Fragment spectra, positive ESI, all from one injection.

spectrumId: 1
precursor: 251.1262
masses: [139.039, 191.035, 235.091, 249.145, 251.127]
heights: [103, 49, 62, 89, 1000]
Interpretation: Ion formula probably C12H20NaO4+. A better scan would help confirm this. Retention time: 2.0 min.

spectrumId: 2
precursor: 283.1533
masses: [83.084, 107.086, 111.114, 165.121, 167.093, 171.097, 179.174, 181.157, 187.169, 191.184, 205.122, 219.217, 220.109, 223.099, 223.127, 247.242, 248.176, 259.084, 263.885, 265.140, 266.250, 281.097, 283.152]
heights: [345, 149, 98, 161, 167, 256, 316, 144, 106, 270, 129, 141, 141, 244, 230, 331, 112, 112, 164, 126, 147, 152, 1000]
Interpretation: Ion formula probably C15H23O5+. A better scan would help confirm this. Retention time: 2.0 min.

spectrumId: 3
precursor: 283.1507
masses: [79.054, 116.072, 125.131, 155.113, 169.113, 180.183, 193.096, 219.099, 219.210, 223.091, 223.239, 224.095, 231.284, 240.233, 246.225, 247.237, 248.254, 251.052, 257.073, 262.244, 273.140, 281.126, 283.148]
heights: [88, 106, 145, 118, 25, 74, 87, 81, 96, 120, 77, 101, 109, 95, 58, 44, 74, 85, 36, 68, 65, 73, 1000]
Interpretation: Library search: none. Formula: undetermined. Fragments with one fitting formula: 125.131 C9H17+, 79.054 C6H7+. Retention time: 2.0 min.

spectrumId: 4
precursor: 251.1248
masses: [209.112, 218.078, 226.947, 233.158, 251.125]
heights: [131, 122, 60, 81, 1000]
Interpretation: Ion formula probably C12H20NaO4+. A better scan would help confirm this. Retention time: 2.0 min.

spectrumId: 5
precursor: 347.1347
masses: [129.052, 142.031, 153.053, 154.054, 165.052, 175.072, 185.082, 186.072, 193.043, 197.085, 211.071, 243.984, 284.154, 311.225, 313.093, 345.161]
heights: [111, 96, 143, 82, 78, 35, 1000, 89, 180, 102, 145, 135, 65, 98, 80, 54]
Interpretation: Ion C15H23O9+, likely [M+H]+ of C15H22O9; structure open. A better scan would help confirm this. Retention time: 2.0 min.
Peak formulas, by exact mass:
- 185.082 = C9H13O4+
- 313.093 = C14H17O8+

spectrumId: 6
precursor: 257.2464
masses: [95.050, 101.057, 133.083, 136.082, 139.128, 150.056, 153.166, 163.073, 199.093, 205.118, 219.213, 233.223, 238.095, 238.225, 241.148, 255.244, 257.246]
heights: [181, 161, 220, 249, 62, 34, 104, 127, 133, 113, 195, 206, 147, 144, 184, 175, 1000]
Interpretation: Ion formula C16H33O2+; adduct and structure open. A better scan would help confirm this. Much of the strong signal is not assigned to this ion. Retention time: 2.0 min.

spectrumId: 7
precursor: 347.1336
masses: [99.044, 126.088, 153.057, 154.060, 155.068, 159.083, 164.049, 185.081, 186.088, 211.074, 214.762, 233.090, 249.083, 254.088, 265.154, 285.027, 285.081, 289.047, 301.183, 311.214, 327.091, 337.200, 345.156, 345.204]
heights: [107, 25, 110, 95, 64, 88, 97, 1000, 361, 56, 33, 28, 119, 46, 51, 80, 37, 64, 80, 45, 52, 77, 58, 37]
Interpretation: Ion C15H23O9+, likely [M+H]+ of C15H22O9; structure open. Retention time: 2.1 min.
Peak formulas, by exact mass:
- 99.044 = C5H7O2+
- 185.081 = C9H13O4+
- 211.074 = C14H11O2+

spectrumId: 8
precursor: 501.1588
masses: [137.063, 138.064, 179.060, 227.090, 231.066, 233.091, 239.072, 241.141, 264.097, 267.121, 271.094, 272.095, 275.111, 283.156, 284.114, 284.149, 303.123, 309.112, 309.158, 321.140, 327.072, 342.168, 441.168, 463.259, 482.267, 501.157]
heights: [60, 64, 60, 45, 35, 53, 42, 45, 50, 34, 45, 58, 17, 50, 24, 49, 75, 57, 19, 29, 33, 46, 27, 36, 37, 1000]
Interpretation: [M+Na]+ of C20H30O13; probably Kelampayoside A, COc1cc(OC2OC(COC3OCC(O)(CO)C3O)C(O)C(O)C2O)cc(OC)c1OC or a near isomer. Class: Organooxygen compounds. This ion alone may not settle the call. Retention time: 2.1 min.
Peak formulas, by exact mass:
- 231.066 = C13H11O4+
- 303.123 = C17H19O5+
- 309.112 = C19H17O4+
- 327.072 = C14H15O9+
- 501.157 = C20H30NaO13+ precursor

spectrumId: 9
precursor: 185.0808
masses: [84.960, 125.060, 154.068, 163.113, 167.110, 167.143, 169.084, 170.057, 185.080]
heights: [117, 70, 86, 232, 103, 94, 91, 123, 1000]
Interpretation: Ion formula C9H13O4+; adduct and structure open. A better scan would help confirm this. Retention time: 2.2 min.

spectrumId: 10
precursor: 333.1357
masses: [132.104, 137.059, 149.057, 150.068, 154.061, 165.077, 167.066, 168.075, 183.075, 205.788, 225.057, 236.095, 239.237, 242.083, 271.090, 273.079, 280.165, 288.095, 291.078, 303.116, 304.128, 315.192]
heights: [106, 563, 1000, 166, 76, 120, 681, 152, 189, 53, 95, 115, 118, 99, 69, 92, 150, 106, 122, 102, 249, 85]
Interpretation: Ion formula probably C18H21O6+. A better scan would help confirm this. Much of the strong signal is not assigned to this ion. Retention time: 2.2 min.

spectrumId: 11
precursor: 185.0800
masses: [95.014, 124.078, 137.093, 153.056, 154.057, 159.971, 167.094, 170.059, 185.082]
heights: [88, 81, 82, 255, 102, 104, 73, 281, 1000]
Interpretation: Ion formula C9H13O4+; adduct and structure open. May be an in-source fragment. Retention time: 2.2 min.

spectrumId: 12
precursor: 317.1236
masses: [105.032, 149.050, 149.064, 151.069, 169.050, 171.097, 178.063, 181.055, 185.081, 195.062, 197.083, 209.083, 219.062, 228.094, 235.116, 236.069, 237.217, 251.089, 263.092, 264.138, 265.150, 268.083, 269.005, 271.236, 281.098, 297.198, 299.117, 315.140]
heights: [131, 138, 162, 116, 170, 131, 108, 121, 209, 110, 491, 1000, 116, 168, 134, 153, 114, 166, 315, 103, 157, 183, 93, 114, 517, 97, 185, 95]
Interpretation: Ion formula probably C14H21O8+. A better scan would help confirm this. Retention time: 2.2 min.

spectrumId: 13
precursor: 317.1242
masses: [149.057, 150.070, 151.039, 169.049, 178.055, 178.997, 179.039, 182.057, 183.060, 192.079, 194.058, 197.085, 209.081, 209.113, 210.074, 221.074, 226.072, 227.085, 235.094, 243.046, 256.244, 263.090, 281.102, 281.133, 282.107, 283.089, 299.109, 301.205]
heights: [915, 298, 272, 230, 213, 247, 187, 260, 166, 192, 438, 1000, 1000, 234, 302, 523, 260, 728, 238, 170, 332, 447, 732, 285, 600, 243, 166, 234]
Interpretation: Ion formula probably C14H21O8+. A better scan would help confirm this. Much of the strong signal is not assigned to this ion. Retention time: 2.2 min.

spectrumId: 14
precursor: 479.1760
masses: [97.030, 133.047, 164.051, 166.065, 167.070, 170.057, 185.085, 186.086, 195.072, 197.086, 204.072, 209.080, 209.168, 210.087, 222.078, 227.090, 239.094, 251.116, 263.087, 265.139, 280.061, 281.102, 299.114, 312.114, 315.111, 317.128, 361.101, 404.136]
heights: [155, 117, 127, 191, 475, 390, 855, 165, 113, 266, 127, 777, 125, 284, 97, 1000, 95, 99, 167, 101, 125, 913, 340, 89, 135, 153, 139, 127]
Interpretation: Tentatively COc1cc(OC2OC(COC3OCC(O)C(O)C3O)C(O)C(O)C2O)cc(OC)c1OC or a related isomer (C20H30O13, [M+H]+). Retention time: 2.2 min.
Ranked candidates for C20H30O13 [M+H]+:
- Kelampayoside A, COc1cc(OC2OC(COC3OCC(O)(CO)C3O)C(O)C(O)C2O)cc(OC)c1OC, p=13%
- COc1cc(OC2OC(COC3OCC(O)C(O)C3O)C(O)C(O)C2O)cc(OC)c1OC, p=6%
- not listed, p=81%
Peak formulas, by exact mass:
- 167.070 = C9H11O3+
- 209.080 = C11H13O4+
- 227.090 = C11H15O5+
- 281.102 = C14H17O6+
- 299.114 = C14H19O7+

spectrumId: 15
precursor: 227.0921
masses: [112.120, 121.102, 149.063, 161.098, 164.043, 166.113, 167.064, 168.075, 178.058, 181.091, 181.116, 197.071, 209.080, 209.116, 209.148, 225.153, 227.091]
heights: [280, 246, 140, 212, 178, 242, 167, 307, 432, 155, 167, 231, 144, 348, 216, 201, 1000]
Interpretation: Ion formula C11H15O5+; adduct and structure open. A better scan would help confirm this. Much of the strong signal is not assigned to this ion. Retention time: 2.2 min.

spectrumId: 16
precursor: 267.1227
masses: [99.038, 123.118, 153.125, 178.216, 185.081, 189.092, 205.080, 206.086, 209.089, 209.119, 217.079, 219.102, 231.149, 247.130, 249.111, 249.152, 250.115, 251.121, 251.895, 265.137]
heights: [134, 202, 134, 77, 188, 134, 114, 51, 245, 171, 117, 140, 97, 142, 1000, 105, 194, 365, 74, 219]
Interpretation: Ion formula probably C14H19O5+. A better scan would help confirm this. Retention time: 2.2 min.

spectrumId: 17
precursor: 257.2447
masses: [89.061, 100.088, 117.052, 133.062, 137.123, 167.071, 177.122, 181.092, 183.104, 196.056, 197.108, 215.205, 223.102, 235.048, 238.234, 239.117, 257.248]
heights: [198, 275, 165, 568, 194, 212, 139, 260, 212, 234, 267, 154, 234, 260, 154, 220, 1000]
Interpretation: Ion formula probably C16H33O2+. A better scan would help confirm this. Much of the strong signal is not assigned to this ion. Retention time: 2.2 min.

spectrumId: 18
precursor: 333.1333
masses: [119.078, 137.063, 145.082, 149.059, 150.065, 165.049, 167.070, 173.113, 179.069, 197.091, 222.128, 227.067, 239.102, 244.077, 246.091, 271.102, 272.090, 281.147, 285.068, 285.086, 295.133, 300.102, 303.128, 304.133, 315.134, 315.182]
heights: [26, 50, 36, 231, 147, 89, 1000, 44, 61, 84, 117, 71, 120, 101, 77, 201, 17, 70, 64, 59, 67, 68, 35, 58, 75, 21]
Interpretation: Ion formula probably C18H21O6+. Retention time: 2.2 min.
Peak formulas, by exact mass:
- 149.059 = C9H9O2+
- 167.070 = C9H11O3+
- 179.069 = C10H11O3+

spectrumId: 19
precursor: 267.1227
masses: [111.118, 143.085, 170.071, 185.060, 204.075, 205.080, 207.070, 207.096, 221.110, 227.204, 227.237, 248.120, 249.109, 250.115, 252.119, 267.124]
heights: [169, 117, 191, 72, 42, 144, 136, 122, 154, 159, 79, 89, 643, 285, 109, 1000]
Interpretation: Ion formula probably C14H19O5+. A better scan would help confirm this. Retention time: 2.3 min.

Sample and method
Mass spectrometer: maXis
Sample: run type: blank
Title: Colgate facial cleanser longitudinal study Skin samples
